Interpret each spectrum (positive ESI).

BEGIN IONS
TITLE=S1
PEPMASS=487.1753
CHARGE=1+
442.1938 120
437.1880 62
420.1807 71
419.1776 554
401.1670 129
324.1309 61
323.1275 252 C20H19O4+
292.1052 273
291.1010 946 C19H15O3+
277.0838 55
276.0776 113 C18H12O3+•
264.1101 45
263.1064 168 C18H15O2+
261.0871 57
260.0822 219 C18H12O2+•
259.0750 215 C18H11O2+
248.0831 80
232.0861 83
231.0805 199 C17H11O+
203.0853 70 C16H11+
199.0753 233 C13H11O2+
162.0631 65
161.0598 589 C10H9O2+
147.0441 248 C9H7O2+
138.0631 94
137.0598 999 C8H9O2+
133.0649 61 C9H9O+
105.0699 58 C8H9+
END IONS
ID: Likely formula C29H26O7 ([M+H]+, ion C29H27O7+). It comes off at 5.0 min.

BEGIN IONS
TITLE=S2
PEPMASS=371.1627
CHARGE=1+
371.1629 999 C20H28KO4+ (precursor)
349.1736 9
313.1432 8
297.0818 8
287.3340 7
277.1800 7
270.0448 6
268.2668 10
222.0478 6
181.0520 35
165.0927 8
148.0491 31
147.0440 215 C9H7O2+
124.0869 65
119.0867 8
119.0501 16 C8H7O+
109.1022 8
105.0708 14 C8H9+
95.0861 15 C7H11+
END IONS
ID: Ion formula probably C20H28KO4+. Another ion of the same compound would help confirm this. It comes off at 5.0 min.

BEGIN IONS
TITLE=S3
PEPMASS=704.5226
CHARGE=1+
577.5123 89
576.5069 502
575.5035 999 C37H67O4+
447.3457 50
291.1013 59
266.1904 41 C19H24N+
239.2368 53 C16H31O+
194.0893 97
193.0860 998 C11H13O3+
169.0261 114 C4H10O5P+
163.0755 178 C10H11O2+
161.0598 288 C10H9O2+
147.0441 159 C9H7O2+
137.1325 41 C10H17+
133.0648 99 C9H9O+
131.0492 76 C9H7O+
123.1168 88 C9H15+
121.1012 47 C9H13+
109.1012 152 C8H13+
107.0854 42 C8H11+
105.0699 73 C8H9+
97.1012 71 C7H13+
95.0856 302 C7H11+
93.0699 56 C7H9+
85.1013 83 C6H13+
83.0857 105 C6H11+
81.0700 285 C6H9+
79.0545 50 C6H7+
END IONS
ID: Likely formula C38H71O8P ([M+NH4]+, ion C38H75NO8P+). It comes off at 5.0 min.
Structure candidates for C38H71O8P [M+NH4]+, most likely first: 30% CCCCCC=CCC=CCCCCCCCC(=O)OC(COC(=O)CCCCCCCCCCCCCCC)COP(=O)(O)OC | 70% not listed

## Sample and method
Source: Zea mays
Acquired on: Q-Exactive
Preparation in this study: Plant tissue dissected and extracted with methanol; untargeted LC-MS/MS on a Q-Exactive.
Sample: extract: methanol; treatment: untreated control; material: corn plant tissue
Project: Corn-Bacillus Interaction V
